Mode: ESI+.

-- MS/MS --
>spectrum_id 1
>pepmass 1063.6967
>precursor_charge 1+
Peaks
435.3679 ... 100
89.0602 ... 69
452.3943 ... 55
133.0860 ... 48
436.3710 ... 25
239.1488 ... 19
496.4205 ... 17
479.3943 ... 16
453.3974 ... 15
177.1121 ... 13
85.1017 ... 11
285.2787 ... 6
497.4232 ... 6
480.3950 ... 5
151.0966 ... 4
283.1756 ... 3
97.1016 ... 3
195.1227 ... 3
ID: Small ions: 133.0860 C6H13O3+, 89.0602 C4H9O2+, 85.1017 C6H13+. Retention time: 6.0 min.

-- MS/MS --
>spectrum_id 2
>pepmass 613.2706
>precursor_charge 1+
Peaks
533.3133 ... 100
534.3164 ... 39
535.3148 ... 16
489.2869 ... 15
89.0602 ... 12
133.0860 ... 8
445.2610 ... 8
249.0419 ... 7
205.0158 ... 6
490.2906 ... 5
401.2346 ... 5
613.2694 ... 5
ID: Mass differences fit SO3 to 533.3133. Small ions: 133.0860 C6H13O3+, 89.0602 C4H9O2+. Retention time: 6.1 min.

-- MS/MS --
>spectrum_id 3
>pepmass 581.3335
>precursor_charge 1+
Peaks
501.3758 ... 100 "C26H54NaO7+ loss of SO3"
502.3790 ... 34
457.3495 ... 11 "C24H50NaO6+ loss of C2H4O4S"
89.0602 ... 5 "C4H9O2+"
87.0446 ... 5 "C4H7O2+"
503.3825 ... 4
ID: Tentatively CCCCCCCCCCCCCCOCCOCCOCCOCCOCCOCCOS(=O)(=O)O or a related isomer (C26H54O10S, [M+Na]+). Class: Organic sulfuric acids and derivatives. Estimated probability 0.68. Retention time: 6.1 min.
Possible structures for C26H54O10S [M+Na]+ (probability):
  CCCCCCCCCCCCCCOCCOCCOCCOCCOCCOCCOS(=O)(=O)O 68%
  something else 32%

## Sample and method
Instrument: Q Exactive
Sample metadata: run type: blank
Project: MS Group 4 Person 4.1 through 4.4
Accession: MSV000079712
